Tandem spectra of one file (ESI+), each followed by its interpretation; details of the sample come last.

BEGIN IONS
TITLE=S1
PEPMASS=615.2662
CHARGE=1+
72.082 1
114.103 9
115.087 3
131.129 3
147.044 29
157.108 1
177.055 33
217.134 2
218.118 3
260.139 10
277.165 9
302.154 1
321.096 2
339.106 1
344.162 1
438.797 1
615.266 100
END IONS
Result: Tentative composition C30H39N4O10+. RT = 261 s.
Annotated peaks: 114.103: C5H12N3+ | 115.087: C5H11N2O+ | 131.129: C5H15N4+ | 147.044: C9H7O2+ | 177.055: C10H9O3+ | 217.134: C13H17N2O+ | 218.118: C13H16NO2+ | 260.139: C14H18N3O2+ | 615.266: precursor

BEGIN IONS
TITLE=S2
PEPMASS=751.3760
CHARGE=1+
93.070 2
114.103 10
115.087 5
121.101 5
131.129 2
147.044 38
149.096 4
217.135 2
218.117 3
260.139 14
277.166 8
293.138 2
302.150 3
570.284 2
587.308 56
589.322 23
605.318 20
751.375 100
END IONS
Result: Neutral losses: C6H10O4 to 605.318, C6H10O5 to 589.322. Low-mass fragments fit 121.101 C9H13+, 115.087 C5H11N2O+, 114.103 C5H12N3+. RT = 266 s

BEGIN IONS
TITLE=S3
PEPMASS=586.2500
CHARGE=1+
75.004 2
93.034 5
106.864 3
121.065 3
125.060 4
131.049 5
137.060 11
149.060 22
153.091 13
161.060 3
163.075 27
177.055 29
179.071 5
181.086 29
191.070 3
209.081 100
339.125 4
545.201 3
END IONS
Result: [M+NH4]+ of C27H36O13; a weak lead is Citrusin B, COc1cc(C(O)C(CO)Oc2c(OC)cc(C=CCO)cc2OC)ccc1OC1OC(CO)C(O)C(O)C1O or something close to it. RT = 262 s.
Annotated peaks: 93.034: C6H5O+ | 131.049: C9H7O+ | 137.060: C8H9O2+ | 149.060: C9H9O2+ | 153.091: C9H13O2+ | 163.075: C10H11O2+ | 177.055: C10H9O3+ | 179.071: C10H11O3+ | 181.086: C10H13O3+ | 209.081: C11H13O4+
Structure candidates for C27H36O13 [M+NH4]+, most likely first: Citrusin B, COc1cc(C(O)C(CO)Oc2c(OC)cc(C=CCO)cc2OC)ccc1OC1OC(CO)C(O)C(O)C1O (0.30) | Guaiacylglycerol beta-sinapyl ether 7-O-glucoside, COc1cc(C(OC2OC(CO)C(O)C(O)C2O)C(CO)Oc2c(OC)cc(C=CCO)cc2OC)ccc1O (0.11) | COc1cc(C(O)C(CO)Oc2c(OC)cc(C=CCOC3OC(CO)C(O)C(O)C3O)cc2OC)ccc1O (0.03) | not listed (0.56)

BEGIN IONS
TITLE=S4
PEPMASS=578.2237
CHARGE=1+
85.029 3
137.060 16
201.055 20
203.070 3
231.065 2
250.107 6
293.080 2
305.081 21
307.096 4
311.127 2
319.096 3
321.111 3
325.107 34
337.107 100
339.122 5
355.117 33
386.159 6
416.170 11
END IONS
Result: Likely formula C28H35NO12 ([M+H]+, ion C28H36NO12+). RT = 263 s.
Annotated peaks: 137.060: C8H9O2+ | 201.055: C12H9O3+ | 250.107: C13H16NO4+ | 305.081: C19H13O4+ | 307.096: C19H15O4+ | 325.107: C19H17O5+ | 337.107: C20H17O5+ | 355.117: C20H19O6+ | 386.159: C21H24NO6+ loss of C7H12O6 | 416.170: C22H26NO7+ loss of C6H10O5

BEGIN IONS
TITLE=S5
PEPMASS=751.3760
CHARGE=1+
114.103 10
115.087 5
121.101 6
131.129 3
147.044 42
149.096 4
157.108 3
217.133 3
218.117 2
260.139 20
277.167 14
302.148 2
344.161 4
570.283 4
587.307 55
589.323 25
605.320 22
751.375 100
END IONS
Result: Neutral losses: C6H10O4 to 605.320, C6H10O5 to 589.323. Low-mass fragments fit 131.129 C5H15N4+, 121.101 C9H13+, 115.087 C5H11N2O+, 114.103 C5H12N3+. RT = 260 s

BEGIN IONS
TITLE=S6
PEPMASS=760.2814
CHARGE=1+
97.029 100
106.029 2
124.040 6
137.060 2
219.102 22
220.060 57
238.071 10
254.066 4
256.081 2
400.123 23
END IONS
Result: Low-mass fragments fit 124.040 C6H6NO2+, 97.029 C5H5O2+. RT = 270 s

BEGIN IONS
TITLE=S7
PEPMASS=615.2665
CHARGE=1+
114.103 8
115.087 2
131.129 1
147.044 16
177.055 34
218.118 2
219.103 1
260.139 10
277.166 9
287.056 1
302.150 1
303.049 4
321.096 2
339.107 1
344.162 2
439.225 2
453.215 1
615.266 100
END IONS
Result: Likely formula C30H38N4O10 ([M+H]+, ion C30H39N4O10+). RT = 264 s.
Annotated peaks: 114.103: C5H12N3+ | 115.087: C5H11N2O+ | 131.129: C5H15N4+ | 147.044: C9H7O2+ | 177.055: C10H9O3+ | 218.118: C13H16NO2+ | 260.139: C14H18N3O2+ | 302.150: C16H20N3O3+ | 303.049: C13H9N3O6+• | 439.225: C25H31N2O5+ loss of C5H8N2O5 | 453.215: C24H29N4O5+ loss of C6H10O5 | 615.266: precursor
Structure candidates for C30H38N4O10 [M+H]+, most likely first: COc1cc(C=CC(=O)OCC2OC(Oc3ccc(C=CC(=O)NCCCCNC(=N)N)cc3)C(O)C(O)C2O)ccc1O (in silico) (0.20) | not listed (0.80)

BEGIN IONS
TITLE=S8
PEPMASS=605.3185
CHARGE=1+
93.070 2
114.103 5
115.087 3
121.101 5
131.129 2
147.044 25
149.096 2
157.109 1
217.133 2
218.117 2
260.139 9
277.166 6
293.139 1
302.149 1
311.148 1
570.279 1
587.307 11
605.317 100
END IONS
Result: Low-mass fragments fit 157.109 C6H13N4O+, 131.129 C5H15N4+, 121.101 C9H13+, 115.087 C5H11N2O+, 114.103 C5H12N3+, 93.070 C7H9+. Candidate ion formulas, none certain: C30H45N4O9+ (97% of fragment height). RT = 261 s

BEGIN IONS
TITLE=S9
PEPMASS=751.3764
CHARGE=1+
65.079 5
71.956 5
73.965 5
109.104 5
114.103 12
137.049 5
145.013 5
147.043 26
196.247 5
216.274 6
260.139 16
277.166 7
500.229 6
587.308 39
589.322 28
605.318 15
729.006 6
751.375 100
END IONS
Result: Neutral losses: C6H10O4 to 605.318, C6H10O5 to 589.322. Low-mass fragments fit 114.103 C5H12N3+. RT = 268 s

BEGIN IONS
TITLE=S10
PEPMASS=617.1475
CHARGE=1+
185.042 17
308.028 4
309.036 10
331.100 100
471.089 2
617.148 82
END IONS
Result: [M+Na]+ of C27H30O15; probably kaempferol-3-O-rutinoside, CC1OC(OCC2OC(Oc3c(-c4ccc(O)cc4)oc4cc(O)cc(O)c4c3=O)C(O)C(O)C2O)C(O)C(O)C1O or a near isomer. RT = 266 s.
Annotated peaks: 185.042: C6H10NaO5+ | 309.036: C15H10NaO6+ | 331.100: C12H20NaO9+ | 617.148: precursor
Structure candidates for C27H30O15 [M+Na]+, most likely first: kaempferol-3-O-rutinoside, CC1OC(OCC2OC(Oc3c(-c4ccc(O)cc4)oc4cc(O)cc(O)c4c3=O)C(O)C(O)C2O)C(O)C(O)C1O (0.83) | not listed (0.17)

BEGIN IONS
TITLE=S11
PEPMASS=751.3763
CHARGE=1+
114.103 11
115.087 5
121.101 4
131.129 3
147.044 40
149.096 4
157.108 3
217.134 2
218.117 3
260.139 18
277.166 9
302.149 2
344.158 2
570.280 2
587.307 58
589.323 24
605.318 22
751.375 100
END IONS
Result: Neutral losses: C6H10O4 to 605.318, C6H10O5 to 589.323. Low-mass fragments fit 131.129 C5H15N4+, 121.101 C9H13+, 115.087 C5H11N2O+, 114.103 C5H12N3+. RT = 265 s

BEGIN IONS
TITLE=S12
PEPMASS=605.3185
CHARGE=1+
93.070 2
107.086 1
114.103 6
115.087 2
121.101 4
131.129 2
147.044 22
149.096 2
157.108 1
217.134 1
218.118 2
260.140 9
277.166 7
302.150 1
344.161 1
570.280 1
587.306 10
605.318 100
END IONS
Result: Low-mass fragments fit 131.129 C5H15N4+, 121.101 C9H13+, 115.087 C5H11N2O+, 114.103 C5H12N3+, 93.070 C7H9+. RT = 263 s

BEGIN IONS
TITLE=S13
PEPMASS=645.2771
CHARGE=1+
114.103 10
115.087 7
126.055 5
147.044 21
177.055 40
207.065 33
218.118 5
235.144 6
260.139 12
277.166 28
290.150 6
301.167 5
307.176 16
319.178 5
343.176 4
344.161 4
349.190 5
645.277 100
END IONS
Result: Likely formula C31H40N4O11 ([M+H]+, ion C31H41N4O11+). RT = 268 s.
Annotated peaks: 114.103: C5H12N3+ | 115.087: C5H11N2O+ | 126.055: C6H8NO2+ | 147.044: C9H7O2+ | 177.055: C10H9O3+ | 207.065: C11H11O4+ | 218.118: C13H16NO2+ | 235.144: C13H19N2O2+ | 260.139: C14H18N3O2+ | 290.150: C15H20N3O3+ | 301.167: C16H21N4O2+ | 319.178: C16H23N4O3+ | 344.161: C18H22N3O4+ | 349.190: C19H27NO5+• | 645.277: precursor
Structure candidates for C31H40N4O11 [M+H]+, most likely first: COc1cc(C=CC(=O)OCC2OC(Oc3ccc(C=CC(=O)NCCCCNC(=N)N)cc3)C(O)C(O)C2O)cc(OC)c1O (in silico) (0.16) | not listed (0.84)

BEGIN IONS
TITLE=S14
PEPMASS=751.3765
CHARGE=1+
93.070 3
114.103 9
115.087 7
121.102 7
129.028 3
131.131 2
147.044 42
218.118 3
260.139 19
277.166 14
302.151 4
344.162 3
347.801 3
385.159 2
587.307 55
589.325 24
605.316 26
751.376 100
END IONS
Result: Neutral losses: C6H10O5 to 589.325. Low-mass fragments fit 121.102 C9H13+, 115.087 C5H11N2O+, 93.070 C7H9+. RT = 264 s

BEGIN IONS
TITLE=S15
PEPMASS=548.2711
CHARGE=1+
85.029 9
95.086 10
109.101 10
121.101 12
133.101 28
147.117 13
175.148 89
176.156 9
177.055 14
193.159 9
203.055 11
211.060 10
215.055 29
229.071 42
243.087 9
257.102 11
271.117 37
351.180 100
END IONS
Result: Likely formula C25H38O12 ([M+NH4]+, ion C25H42NO12+). RT = 262 s.
Annotated peaks: 85.029: C4H5O2+ | 95.086: C7H11+ | 109.101: C8H13+ | 121.101: C9H13+ | 133.101: C10H13+ | 147.117: C11H15+ | 175.148: C13H19+ | 177.055: C10H9O3+ | 193.159: C13H21O+ | 203.055: C8H11O6+ | 211.060: C10H11O5+ | 215.055: C9H11O6+ | 229.071: C10H13O6+ | 243.087: C11H15O6+ | 257.102: C12H17O6+ | 271.117: C13H19O6+ | 351.180: C19H27O6+ loss of C6H15NO6

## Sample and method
Source: Albizia julibrissin
Mass spectrometer: Orbitrap Fusion
Study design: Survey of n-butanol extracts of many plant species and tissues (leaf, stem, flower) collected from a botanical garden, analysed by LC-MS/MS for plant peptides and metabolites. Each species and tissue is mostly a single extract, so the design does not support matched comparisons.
Setting: botanical garden, adult live plants
Material: leaf
Dataset: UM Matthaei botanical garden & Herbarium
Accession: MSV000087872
